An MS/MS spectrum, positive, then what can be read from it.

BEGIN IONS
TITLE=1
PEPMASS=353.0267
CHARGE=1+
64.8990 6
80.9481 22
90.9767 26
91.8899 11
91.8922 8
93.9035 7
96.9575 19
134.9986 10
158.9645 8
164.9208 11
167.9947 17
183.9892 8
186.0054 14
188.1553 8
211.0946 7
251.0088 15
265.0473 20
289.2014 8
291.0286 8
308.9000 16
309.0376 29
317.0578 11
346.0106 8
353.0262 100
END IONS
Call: Reads as inorganic or metal-containing ion. This scan alone may not settle the call. Estimated probability 0.78. tR 4.4 min.

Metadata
Species: Rattus norvegicus
Mass spectrometer: Q Exactive
Sex: female
Title: Nicotine Feeding Response Metabolomics
